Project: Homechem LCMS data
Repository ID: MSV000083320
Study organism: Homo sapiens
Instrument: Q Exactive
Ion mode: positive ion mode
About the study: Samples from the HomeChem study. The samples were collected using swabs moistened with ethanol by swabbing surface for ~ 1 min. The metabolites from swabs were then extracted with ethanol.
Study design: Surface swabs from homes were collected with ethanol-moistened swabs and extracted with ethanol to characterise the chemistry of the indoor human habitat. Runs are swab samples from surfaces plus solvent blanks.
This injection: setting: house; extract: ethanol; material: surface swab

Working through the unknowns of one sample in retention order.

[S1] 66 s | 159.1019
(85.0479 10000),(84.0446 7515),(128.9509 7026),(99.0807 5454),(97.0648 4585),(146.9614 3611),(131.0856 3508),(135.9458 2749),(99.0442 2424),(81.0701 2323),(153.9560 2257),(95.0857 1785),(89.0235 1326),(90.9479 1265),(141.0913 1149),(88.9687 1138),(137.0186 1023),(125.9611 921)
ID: C8H15O3+; most likely C8H14O3 as [M+H]+. No structure assigned. Much of the strong signal is not assigned to this ion.

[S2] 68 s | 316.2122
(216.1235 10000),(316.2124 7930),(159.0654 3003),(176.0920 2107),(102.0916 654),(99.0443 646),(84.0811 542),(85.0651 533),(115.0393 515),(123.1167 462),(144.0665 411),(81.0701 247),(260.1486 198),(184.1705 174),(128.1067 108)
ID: [M+H]+ of C16H29NO5; best candidate, uncertain: COC(=O)CCC(=O)OCCN1C(C)(C)CC(O)CC1(C)C.
Annotated peaks: m/z 84.0811 C5H10N+ | m/z 85.0651 C5H9O+ | m/z 99.0443 C5H7O2+ | m/z 102.0916 C5H12NO+ | m/z 115.0393 C5H7O3+ | m/z 123.1167 C9H15+ | m/z 144.0665 C6H10NO3+ | m/z 159.0654 C7H11O4+ | m/z 176.0920 C7H14NO4+ | m/z 216.1235 C10H18NO4+ | m/z 316.2124 C16H30NO5+ precursor
Ranked candidates for C16H29NO5 [M+H]+: COC(=O)CCC(=O)OCCN1C(C)(C)CC(O)CC1(C)C (0.66) | C=C(CC(=O)OC)OOCCN1C(C)(C)CC(O)CC1(C)C (0.06) | COC(=O)CCC(=O)OCCN1C(C)(C)CCC(O)C1(C)C (0.03) | not listed (0.25)

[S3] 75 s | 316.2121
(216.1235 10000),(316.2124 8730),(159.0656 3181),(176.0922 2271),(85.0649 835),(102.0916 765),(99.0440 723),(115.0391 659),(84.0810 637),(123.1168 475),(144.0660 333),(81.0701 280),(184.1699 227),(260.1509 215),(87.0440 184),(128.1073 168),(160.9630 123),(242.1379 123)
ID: [M+H]+ of C16H29NO5; best candidate, uncertain: COC(=O)CCC(=O)OCCN1C(C)(C)CC(O)CC1(C)C.
Annotated peaks: m/z 84.0810 C5H10N+ | m/z 85.0649 C5H9O+ | m/z 99.0440 C5H7O2+ | m/z 102.0916 C5H12NO+ | m/z 115.0391 C5H7O3+ | m/z 123.1168 C9H15+ | m/z 159.0656 C7H11O4+ | m/z 176.0922 C7H14NO4+ | m/z 216.1235 C10H18NO4+ | m/z 316.2124 C16H30NO5+ precursor
Ranked candidates for C16H29NO5 [M+H]+: COC(=O)CCC(=O)OCCN1C(C)(C)CC(O)CC1(C)C (0.66) | C=C(CC(=O)OC)OOCCN1C(C)(C)CC(O)CC1(C)C (0.06) | COC(=O)CCC(=O)OCCN1C(C)(C)CCC(O)C1(C)C (0.03) | not listed (0.25)

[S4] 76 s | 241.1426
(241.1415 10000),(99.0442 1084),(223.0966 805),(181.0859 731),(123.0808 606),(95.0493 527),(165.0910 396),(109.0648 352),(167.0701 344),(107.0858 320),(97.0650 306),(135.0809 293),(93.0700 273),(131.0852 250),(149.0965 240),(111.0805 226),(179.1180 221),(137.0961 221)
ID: Fragments with one fitting formula: 149.0965 C10H13O+, 111.0805 C7H11O+, 107.0858 C8H11+, 99.0442 C5H7O2+, 97.0650 C6H9O+, 95.0493 C6H7O+, 93.0700 C7H9+.

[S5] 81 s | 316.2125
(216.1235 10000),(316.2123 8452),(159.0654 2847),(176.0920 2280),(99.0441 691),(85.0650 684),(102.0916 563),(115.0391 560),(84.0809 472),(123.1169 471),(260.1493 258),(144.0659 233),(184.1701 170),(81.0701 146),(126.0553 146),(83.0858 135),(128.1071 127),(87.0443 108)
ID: [M+H]+ of C16H29NO5; best candidate, uncertain: COC(=O)CCC(=O)OCCN1C(C)(C)CC(O)CC1(C)C.
Annotated peaks: m/z 84.0809 C5H10N+ | m/z 85.0650 C5H9O+ | m/z 99.0441 C5H7O2+ | m/z 102.0916 C5H12NO+ | m/z 115.0391 C5H7O3+ | m/z 123.1169 C9H15+ | m/z 159.0654 C7H11O4+ | m/z 176.0920 C7H14NO4+ | m/z 216.1235 C10H18NO4+ | m/z 316.2123 C16H30NO5+ precursor
Ranked candidates for C16H29NO5 [M+H]+: COC(=O)CCC(=O)OCCN1C(C)(C)CC(O)CC1(C)C (0.66) | C=C(CC(=O)OC)OOCCN1C(C)(C)CC(O)CC1(C)C (0.06) | COC(=O)CCC(=O)OCCN1C(C)(C)CCC(O)C1(C)C (0.03) | not listed (0.25)

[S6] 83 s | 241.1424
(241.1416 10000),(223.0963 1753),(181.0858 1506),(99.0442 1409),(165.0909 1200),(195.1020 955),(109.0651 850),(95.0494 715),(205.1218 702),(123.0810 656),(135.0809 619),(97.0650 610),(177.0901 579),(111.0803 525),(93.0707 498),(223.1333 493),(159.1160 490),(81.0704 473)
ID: Losses from the precursor: 2 H2O to 205.1218. Fragments with one fitting formula: 109.0651 C7H9O+, 99.0442 C5H7O2+, 97.0650 C6H9O+, 95.0494 C6H7O+, 93.0707 C7H9+, 81.0704 C6H9+.

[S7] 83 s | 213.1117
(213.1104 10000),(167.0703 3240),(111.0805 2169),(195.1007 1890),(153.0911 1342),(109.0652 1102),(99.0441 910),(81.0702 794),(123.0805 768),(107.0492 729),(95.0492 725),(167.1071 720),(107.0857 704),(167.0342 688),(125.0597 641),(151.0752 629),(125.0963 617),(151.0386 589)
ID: Losses from the precursor: H2O to 195.1007, C2H6O to 167.0703, C2H4O2 to 153.0911, C5H8O4 to 81.0702. Fragments with one fitting formula: 125.0597 C7H9O2+, 111.0805 C7H11O+, 109.0652 C7H9O+, 107.0857 C8H11+, 107.0492 C7H7O+, 99.0441 C5H7O2+, 95.0492 C6H7O+, 81.0702 C6H9+.

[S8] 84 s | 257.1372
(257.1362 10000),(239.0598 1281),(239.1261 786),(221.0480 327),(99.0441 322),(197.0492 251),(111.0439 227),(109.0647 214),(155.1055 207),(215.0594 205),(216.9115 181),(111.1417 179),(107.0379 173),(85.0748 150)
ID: Tentative composition C11H22NaO5+. This scan alone may not settle the call.

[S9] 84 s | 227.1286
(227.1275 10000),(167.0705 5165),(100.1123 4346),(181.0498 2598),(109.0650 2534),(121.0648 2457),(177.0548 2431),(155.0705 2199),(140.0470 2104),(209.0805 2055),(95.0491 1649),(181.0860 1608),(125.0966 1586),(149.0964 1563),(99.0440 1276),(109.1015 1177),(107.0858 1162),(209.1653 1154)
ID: C12H19O4+; most likely C12H18O4 as [M+H]+. No structure assigned. This scan alone may not settle the call.
Annotated peaks: m/z 95.0491 C6H7O+ | m/z 99.0440 C5H7O2+ | m/z 107.0858 C8H11+ | m/z 109.0650 C7H9O+ | m/z 109.1015 C8H13+ | m/z 121.0648 C8H9O+ | m/z 140.0470 C7H8O3+• | m/z 149.0964 C10H13O+ (loss of C2H6O3) | m/z 155.0705 C8H11O3+ (loss of C4H8O) | m/z 167.0705 C9H11O3+ (loss of C3H8O) | m/z 181.0860 C10H13O3+ (loss of C2H6O) | m/z 227.1275 C12H19O4+ precursor
Ranked candidates for C12H18O4 [M+H]+: [(2E,6E)-8-acetyloxyocta-2,6-dienyl] acetate, CC(=O)OCC=CCCC=CCOC(C)=O (0.12) | not listed (0.88)

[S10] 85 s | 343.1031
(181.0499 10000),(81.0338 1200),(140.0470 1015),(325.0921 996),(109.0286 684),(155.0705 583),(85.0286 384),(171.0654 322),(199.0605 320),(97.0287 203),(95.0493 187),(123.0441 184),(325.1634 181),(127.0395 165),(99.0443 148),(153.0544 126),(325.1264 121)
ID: Tentatively COc1cc(C(=O)OCC2OC(O)C(O)C(O)C2O)cc(OC)c1O or a related isomer (C15H20O10, [M+H-H2O]+). Class: Tannins.
Annotated peaks: m/z 81.0338 C5H5O+ | m/z 109.0286 C6H5O2+ | m/z 140.0470 C7H8O3+• | m/z 155.0705 C8H11O3+ | m/z 181.0499 C9H9O4+ | m/z 325.0921 C15H17O8+ (loss of H2O)
Ranked candidates for C15H20O10 [M+H-H2O]+: COc1cc(C(=O)OCC2OC(O)C(O)C(O)C2O)cc(OC)c1O (0.59) | Benzoic acid + 1O, 2MeO, O-Hex, COc1cc(C(=O)OC2OC(CO)C(O)C(O)C2O)cc(OC)c1O (0.05) | not listed (0.36)

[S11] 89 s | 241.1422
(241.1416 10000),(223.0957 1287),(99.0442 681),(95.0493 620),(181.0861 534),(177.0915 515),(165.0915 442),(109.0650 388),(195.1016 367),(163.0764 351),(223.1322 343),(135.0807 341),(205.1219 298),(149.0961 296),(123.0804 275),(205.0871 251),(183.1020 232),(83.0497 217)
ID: Losses from the precursor: H2O to 223.1322, 2 H2O to 205.1219. Fragments with one fitting formula: 109.0650 C7H9O+, 99.0442 C5H7O2+, 95.0493 C6H7O+, 83.0497 C5H7O+.

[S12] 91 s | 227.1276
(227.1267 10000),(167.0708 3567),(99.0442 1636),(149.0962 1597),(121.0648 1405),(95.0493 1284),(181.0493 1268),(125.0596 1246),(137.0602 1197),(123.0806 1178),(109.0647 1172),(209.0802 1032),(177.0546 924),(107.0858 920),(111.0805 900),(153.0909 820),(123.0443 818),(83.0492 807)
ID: Fragments with one fitting formula: 149.0962 C10H13O+, 123.0443 C7H7O2+, 121.0648 C8H9O+, 111.0805 C7H11O+, 107.0858 C8H11+, 99.0442 C5H7O2+, 95.0493 C6H7O+, 83.0492 C5H7O+.

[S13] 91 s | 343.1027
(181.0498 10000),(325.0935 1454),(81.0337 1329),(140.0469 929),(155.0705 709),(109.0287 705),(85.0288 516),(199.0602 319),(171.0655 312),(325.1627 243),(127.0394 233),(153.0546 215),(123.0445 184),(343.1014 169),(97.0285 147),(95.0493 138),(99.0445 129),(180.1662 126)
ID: Tentatively COc1cc(C(=O)OCC2OC(O)C(O)C(O)C2O)cc(OC)c1O or a related isomer (C15H20O10, [M+H-H2O]+). Class: Tannins.
Annotated peaks: m/z 81.0337 C5H5O+ | m/z 85.0288 C4H5O2+ | m/z 109.0287 C6H5O2+ | m/z 155.0705 C8H11O3+ | m/z 181.0498 C9H9O4+ | m/z 325.0935 C15H17O8+ (loss of H2O) | m/z 343.1014 C15H19O9+ precursor
Ranked candidates for C15H20O10 [M+H-H2O]+: COc1cc(C(=O)OCC2OC(O)C(O)C(O)C2O)cc(OC)c1O (0.59) | Benzoic acid + 1O, 2MeO, O-Hex, COc1cc(C(=O)OC2OC(CO)C(O)C(O)C2O)cc(OC)c1O (0.05) | not listed (0.36)

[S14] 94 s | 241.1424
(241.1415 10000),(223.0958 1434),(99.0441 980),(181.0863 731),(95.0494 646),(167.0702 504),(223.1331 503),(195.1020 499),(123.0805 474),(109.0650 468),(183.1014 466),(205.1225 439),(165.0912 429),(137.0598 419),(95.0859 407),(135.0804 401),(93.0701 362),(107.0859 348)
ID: Fragments with one fitting formula: 109.0650 C7H9O+, 107.0859 C8H11+, 99.0441 C5H7O2+, 95.0859 C7H11+, 95.0494 C6H7O+, 93.0701 C7H9+.

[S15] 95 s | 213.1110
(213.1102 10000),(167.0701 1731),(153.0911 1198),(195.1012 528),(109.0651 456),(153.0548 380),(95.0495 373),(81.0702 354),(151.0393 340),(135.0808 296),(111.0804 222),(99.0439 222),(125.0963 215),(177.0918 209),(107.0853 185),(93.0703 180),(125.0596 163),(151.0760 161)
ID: Tentative composition C9H18NaO4+. The call may need more than this one scan.
Annotated peaks: m/z 81.0702 C6H9+ | m/z 93.0703 C7H9+ | m/z 95.0495 C6H7O+ | m/z 99.0439 C5H7O2+ | m/z 107.0853 C8H11+ | m/z 109.0651 C7H9O+ | m/z 111.0804 C7H11O+ | m/z 125.0596 C7H9O2+ (loss of C2H9NaO2) | m/z 153.0911 C9H13O2+ (loss of H5NaO2) | m/z 213.1102 C9H18NaO4+ precursor
